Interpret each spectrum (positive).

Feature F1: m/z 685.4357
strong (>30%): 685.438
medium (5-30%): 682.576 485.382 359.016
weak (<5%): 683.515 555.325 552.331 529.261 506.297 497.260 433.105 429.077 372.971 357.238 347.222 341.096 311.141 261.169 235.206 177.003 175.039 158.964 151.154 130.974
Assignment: Likely siloxane background ion. A better scan would help confirm this. (p = 0.93). Retention 10.8 min.

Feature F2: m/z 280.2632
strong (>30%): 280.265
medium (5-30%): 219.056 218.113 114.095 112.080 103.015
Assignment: Best ion formula, uncertain: C18H34NO+. Retention 11.3 min.

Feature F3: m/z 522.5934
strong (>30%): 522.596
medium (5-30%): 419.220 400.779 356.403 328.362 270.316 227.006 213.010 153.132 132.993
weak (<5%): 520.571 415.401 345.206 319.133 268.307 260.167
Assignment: Best ion formula, uncertain: C36H76N+. A better scan would help confirm this. Retention 11.3 min.

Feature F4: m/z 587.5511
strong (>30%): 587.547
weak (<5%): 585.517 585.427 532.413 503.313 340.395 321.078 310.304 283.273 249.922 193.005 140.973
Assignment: Ion formula C36H72N2NaO2+; adduct and structure open. This ion alone may not settle the call. Retention 11.3 min.

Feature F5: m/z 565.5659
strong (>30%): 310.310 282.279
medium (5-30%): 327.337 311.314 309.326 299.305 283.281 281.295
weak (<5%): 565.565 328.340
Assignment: Likely N-[2-(hexadecanoylamino)ethyl]octadecanamide, CCCCCCCCCCCCCCCCCC(=O)NCCNC(=O)CCCCCCCCCCCCCCC or a close isomer (C36H72N2O2, [M+H]+). (p = 0.73). Retention 11.4 min.
Ranked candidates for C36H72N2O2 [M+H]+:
- N-[2-(hexadecanoylamino)ethyl]octadecanamide, CCCCCCCCCCCCCCCCCC(=O)NCCNC(=O)CCCCCCCCCCCCCCC 0.73
- something else 0.27
Assigned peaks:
- m/z 565.565 C36H73N2O2+ (precursor)
- m/z 327.337 C20H43N2O+
- m/z 310.310 C20H40NO+
- m/z 309.326 C20H41N2+
- m/z 282.279 C18H36NO+
- m/z 281.295 C18H37N2+

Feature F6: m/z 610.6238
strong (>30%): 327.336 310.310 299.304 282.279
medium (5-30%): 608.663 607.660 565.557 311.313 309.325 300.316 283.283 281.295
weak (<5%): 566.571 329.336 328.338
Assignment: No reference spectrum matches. Tentative formulas, best first: C38H80N3O2+, score 0.12. Retention 11.4 min.

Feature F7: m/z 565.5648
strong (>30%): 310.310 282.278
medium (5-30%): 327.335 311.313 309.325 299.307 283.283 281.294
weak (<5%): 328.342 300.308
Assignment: Best ion formula, uncertain: C36H73N2O2+. The call may need more than this one scan. Retention 11.4 min.

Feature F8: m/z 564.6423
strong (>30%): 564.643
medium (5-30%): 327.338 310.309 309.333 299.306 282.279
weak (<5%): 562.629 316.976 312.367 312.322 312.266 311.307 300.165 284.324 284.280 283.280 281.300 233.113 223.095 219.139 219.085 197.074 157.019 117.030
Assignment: Best ion formula, uncertain: C39H82N+. A better scan would help confirm this. Retention 11.6 min.

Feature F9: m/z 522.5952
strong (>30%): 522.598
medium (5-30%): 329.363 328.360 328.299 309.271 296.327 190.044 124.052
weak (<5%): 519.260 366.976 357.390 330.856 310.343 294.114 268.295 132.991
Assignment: Best ion formula, uncertain: C36H76N+. A better scan would help confirm this. Retention 11.9 min.

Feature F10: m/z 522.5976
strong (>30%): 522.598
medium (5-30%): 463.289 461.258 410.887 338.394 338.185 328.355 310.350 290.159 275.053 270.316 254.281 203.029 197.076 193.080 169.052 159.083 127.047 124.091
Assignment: Ion formula C36H76N+; adduct and structure open. A better scan would help confirm this. Retention 11.9 min.

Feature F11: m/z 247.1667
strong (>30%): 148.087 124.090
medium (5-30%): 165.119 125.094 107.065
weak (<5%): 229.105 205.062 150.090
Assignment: Ion formula C12H19N6+; adduct and structure open. This ion alone may not settle the call. Some main peaks are unassigned, so the spectrum may be mixed. Retention 12.2 min.

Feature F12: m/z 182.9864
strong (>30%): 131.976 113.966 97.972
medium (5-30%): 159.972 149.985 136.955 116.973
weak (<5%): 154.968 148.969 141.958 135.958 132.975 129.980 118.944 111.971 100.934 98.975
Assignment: Likely inorganic or metal-containing ion. (p = 0.80). Retention 12.6 min.

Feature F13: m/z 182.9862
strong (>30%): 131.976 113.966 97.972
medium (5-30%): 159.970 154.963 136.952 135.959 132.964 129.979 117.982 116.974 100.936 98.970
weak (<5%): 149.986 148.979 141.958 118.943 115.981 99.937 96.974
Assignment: Likely inorganic or metal-containing ion. (p = 0.80). Retention 12.6 min.

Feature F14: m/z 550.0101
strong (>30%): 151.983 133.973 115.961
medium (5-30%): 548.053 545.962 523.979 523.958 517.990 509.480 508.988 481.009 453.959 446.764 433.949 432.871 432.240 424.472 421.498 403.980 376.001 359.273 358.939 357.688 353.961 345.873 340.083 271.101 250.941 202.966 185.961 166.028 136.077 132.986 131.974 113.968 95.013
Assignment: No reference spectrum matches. No confident formula. Low-mass fragments fit 136.077 C8H10NO+, 95.013 C5H3O2+. Retention 12.6 min.

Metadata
Mass spectrometer: impact
Study design: Extracts of Trachymyrmex septentrionalis fungus garden and ants (adults, and treated groups) colonized or treated with three Trichoderma strains, compared with PBS control. The design aims to profile metabolites produced by Trichoderma in fungus gardens.
Run type: blank
Title: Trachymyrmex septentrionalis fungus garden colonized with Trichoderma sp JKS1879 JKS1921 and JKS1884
